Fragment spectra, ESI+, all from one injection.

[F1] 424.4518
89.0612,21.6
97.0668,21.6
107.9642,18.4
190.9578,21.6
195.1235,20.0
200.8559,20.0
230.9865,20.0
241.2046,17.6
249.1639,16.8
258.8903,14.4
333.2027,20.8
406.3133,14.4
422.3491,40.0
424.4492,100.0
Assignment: Best ion formula, uncertain: C28H58NO+. A better scan would help confirm this. Some main peaks are unassigned, so the spectrum may be mixed. RT 10.0 min.

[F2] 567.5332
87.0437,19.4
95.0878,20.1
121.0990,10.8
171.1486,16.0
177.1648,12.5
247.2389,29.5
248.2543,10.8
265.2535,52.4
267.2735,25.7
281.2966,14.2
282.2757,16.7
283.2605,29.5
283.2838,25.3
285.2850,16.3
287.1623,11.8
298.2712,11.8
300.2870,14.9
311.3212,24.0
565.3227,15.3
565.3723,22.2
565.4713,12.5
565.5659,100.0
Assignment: Best ion formula, uncertain: C36H71O4+. Some main peaks are unassigned, so the spectrum may be mixed. RT 10.0 min.

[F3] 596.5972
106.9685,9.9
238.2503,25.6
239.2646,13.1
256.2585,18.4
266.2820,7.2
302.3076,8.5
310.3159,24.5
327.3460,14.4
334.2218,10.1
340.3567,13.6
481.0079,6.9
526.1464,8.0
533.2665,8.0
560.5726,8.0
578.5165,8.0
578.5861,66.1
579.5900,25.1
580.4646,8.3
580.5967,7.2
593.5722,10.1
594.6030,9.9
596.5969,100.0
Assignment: Neutral losses: H2O to 578.5861, 2 H2O to 560.5726. Likely the lipid Cer 38:0;O2 (C38H77NO3, [M+H]+). RT 10.1 min.

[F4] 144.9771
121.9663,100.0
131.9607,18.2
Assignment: Reads as inorganic or metal-containing ion. Confidence 0.80. RT 10.1 min.

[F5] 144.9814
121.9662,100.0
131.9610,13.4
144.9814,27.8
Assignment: Reads as inorganic or metal-containing ion. Confidence 0.80. RT 10.1 min.

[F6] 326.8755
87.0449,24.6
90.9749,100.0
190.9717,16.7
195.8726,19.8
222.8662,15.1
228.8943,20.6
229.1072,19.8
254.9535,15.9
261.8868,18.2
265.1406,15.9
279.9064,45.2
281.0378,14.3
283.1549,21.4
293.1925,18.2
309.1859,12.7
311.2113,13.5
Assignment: Reads as salt cluster ion (C2H4O4Cl2F3Na3K+). A better scan would help confirm this. Confidence 0.92. RT 10.2 min.

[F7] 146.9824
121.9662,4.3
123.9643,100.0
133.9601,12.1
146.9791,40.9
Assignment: Reads as inorganic or metal-containing ion. Confidence 0.80. RT 10.2 min.

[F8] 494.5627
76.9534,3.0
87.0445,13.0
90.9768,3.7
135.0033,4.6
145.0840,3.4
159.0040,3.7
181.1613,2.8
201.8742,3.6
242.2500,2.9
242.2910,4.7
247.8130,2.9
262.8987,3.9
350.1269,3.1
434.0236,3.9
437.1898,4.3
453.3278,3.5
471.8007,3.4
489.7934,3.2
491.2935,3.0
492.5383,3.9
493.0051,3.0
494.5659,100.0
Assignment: Best ion formula, uncertain: C34H72N+. A better scan would help confirm this. RT 10.3 min.

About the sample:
MS platform: maXis
Study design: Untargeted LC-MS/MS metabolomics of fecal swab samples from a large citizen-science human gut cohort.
Run details: run type: blank
Title: AmericanGut3K dataset
